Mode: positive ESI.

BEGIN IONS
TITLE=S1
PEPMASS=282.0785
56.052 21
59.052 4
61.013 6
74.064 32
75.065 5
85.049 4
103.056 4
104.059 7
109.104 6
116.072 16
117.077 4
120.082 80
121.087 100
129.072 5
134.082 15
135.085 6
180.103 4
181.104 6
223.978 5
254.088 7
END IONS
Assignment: Tentative composition C13H16NO4S+. tR 43 s.

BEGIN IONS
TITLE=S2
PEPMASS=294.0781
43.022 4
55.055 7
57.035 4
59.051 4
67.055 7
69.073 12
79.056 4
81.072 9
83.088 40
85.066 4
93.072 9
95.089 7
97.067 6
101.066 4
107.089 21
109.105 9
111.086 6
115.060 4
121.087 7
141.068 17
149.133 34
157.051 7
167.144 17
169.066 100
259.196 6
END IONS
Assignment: By mass alone: 121.087 C5H13O3+, 93.072 C7H9+, 81.072 C6H9+, 67.055 C5H7+, 55.055 C4H7+. tR 43 s.

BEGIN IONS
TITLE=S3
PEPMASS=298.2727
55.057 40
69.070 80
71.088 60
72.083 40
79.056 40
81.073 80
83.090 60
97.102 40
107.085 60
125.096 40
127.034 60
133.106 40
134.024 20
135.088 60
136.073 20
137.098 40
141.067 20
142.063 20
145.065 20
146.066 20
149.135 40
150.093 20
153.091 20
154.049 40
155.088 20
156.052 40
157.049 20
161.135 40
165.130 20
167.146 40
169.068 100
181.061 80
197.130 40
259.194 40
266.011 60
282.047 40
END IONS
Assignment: Tentative composition C18H36NO2+. Much of the strong signal is not assigned to this ion. tR 43 s.

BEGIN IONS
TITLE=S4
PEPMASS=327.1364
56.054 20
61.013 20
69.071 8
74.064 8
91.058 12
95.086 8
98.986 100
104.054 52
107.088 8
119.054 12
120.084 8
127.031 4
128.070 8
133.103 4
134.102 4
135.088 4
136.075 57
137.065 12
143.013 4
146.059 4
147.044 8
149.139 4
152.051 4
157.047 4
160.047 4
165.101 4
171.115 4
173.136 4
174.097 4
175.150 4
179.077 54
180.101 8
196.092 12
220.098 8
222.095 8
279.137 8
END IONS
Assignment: By mass alone: 107.088 C8H11+, 95.086 C7H11+, 69.071 C5H9+. tR 43 s.

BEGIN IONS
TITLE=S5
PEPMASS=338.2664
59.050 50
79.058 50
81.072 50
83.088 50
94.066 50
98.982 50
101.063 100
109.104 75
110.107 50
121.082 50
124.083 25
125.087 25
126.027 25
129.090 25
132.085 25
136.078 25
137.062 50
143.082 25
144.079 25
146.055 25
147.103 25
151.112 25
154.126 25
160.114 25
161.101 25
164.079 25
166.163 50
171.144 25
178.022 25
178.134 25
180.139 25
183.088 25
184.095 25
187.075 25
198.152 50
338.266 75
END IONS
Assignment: By mass alone: 81.072 C6H9+, 59.050 C3H7O+. tR 43 s.

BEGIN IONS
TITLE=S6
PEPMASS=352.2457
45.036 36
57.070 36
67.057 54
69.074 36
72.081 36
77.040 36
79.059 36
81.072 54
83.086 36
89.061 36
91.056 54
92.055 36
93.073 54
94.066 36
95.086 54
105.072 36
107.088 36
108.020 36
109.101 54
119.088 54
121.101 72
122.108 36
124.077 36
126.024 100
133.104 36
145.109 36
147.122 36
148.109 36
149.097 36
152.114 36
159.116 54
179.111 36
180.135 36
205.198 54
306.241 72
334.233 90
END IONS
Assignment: By mass alone: 107.088 C8H11+, 105.072 C8H9+, 95.086 C7H11+, 89.061 C4H9O2+, 83.086 C6H11+, 81.072 C6H9+, 72.081 C4H10N+, 57.070 C4H9+. Often a marker: 89.061 (polyethylene glycol unit); isomers are possible. tR 43 s.

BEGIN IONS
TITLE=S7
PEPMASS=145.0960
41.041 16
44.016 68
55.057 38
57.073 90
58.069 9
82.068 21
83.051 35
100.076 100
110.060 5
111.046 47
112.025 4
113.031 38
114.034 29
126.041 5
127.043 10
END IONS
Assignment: Tentatively Adipamide, NC(=O)CCCCC(N)=O or a related isomer (C6H12N2O2, [M+H]+). Much of the strong signal is not assigned to this ion. tR 43 s.

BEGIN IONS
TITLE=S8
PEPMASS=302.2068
72.083 58 C4H10N+
86.099 100 C5H12N+
185.166 9 C10H21N2O+
END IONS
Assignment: Tentatively Ile-Val-Ala, CCC(C)C(N)C(=O)NC(C(=O)NC(C)C(=O)O)C(C)C or a related isomer (C14H27N3O4, [M+H]+). tR 43 s.
Candidates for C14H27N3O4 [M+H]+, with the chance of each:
- Ile-Val-Ala, CCC(C)C(N)C(=O)NC(C(=O)NC(C)C(=O)O)C(C)C 0.24
- Val-Ile-Ala, CCC(C)C(NC(=O)C(N)C(C)C)C(=O)NC(C)C(=O)O 0.04
- Leu-Val-Ala, CC(C)CC(N)C(=O)NC(C(=O)NC(C)C(=O)O)C(C)C 0.03
- other 0.69

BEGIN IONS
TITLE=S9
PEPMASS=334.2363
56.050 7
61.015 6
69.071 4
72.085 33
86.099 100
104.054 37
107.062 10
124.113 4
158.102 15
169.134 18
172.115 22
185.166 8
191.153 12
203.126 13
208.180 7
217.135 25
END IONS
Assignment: Tentative composition C20H32NO3+. Much of the strong signal is not assigned to this ion. tR 43 s.

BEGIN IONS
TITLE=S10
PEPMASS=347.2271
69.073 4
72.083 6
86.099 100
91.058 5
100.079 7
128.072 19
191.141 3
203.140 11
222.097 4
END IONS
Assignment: Formula candidates: C15H31N4O5+ (61% of fragment height). By mass alone: 86.099 C5H12N+, 72.083 C4H10N+. Often a marker: 86.099 (leucine or isoleucine immonium); isomers are possible. tR 43 s.

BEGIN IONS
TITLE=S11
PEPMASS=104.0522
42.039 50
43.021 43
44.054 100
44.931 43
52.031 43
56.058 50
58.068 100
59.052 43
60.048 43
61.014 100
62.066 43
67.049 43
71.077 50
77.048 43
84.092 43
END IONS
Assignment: Composition C4H10NS+; not identified further. Possibly formed in the source. Much of the strong signal is not assigned to this ion. tR 44 s.

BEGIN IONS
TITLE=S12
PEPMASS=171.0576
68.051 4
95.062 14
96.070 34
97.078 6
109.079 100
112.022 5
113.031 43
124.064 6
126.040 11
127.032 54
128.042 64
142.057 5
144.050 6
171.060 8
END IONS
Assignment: By mass alone: 97.078 C5H9N2+, 95.062 C5H7N2+. tR 44 s.

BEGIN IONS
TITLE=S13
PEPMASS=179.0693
43.021 4
44.053 4
55.018 4
59.014 11 C2H3O2+
65.040 11 C5H5+
67.054 4
77.040 4
78.033 4
79.056 4
81.074 8
82.054 8
91.056 54 C7H7+ (C3H4O3 lost)
92.061 4
93.049 4
94.047 11
95.065 8
96.073 15
97.080 8
105.070 8 C8H9+ (C2H2O3 lost)
106.063 8
107.050 19 C7H7O+ (C3H4O2 lost)
108.063 4
109.077 53
110.078 8
119.051 44 C8H7O+ (C2H4O2 lost)
120.048 15
121.031 33 C7H5O2+ (C3H6O lost)
122.039 11
127.034 49
128.042 22
135.047 8
136.050 8
137.062 100 C8H9O2+ (C2H2O lost)
151.075 8 C9H11O2+ (CO lost)
164.039 8
171.065 8
END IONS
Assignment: Tentative composition C10H11O3+. tR 44 s.
Candidates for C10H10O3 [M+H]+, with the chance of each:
- 4-Acetylphenyl acetate, CC(=O)Oc1ccc(C(C)=O)cc1 0.10
- other 0.90

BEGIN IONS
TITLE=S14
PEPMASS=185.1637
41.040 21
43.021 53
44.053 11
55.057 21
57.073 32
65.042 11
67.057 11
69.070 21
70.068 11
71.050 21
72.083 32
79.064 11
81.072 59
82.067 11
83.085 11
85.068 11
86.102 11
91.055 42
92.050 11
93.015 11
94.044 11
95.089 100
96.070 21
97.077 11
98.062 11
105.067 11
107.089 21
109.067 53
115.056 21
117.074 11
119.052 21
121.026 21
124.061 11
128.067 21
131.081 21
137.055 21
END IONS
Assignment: By mass alone: 97.077 C5H9N2+, 69.070 C5H9+. tR 44 s.

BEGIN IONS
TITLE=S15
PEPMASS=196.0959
91.058 100
107.050 5 C7H7O+ (C3H7NO2 lost)
118.067 4
119.051 50 C8H7O+ (C2H7NO2 lost)
136.078 58 C8H10NO+ (C2H4O2 lost)
137.062 50 C8H9O2+ (C2H5NO lost)
END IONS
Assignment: Composition C10H14NO3+; not identified further. Class: Carboxylic acids and derivatives. tR 44 s.

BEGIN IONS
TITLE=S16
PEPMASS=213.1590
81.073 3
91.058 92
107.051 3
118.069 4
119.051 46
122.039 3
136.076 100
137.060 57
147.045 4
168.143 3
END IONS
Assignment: Tentative composition C11H21N2O2+. Much of the strong signal is not assigned to this ion. tR 44 s.

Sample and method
Sample origin: Haliotis discus hannai
MS platform: ABI Sciex 5600 TripleTOF
Study design: Juvenile Pacific abalone were acclimated at 10 °C or 30 °C for 62 days, then exposed to acute 31 °C heat stress. Hepatopancreas metabolomes were compared before and after heat exposure to study metabolic adaptation to heat.
Treatment: 31 °C acute heat for 3 hours
Acclimation: 30 °C for 62 days
Material: hepatopancreas
Method: positive ion mode, HILIC
Sample: heat exposure: group H exposure to 31°C for 3hours
Dataset: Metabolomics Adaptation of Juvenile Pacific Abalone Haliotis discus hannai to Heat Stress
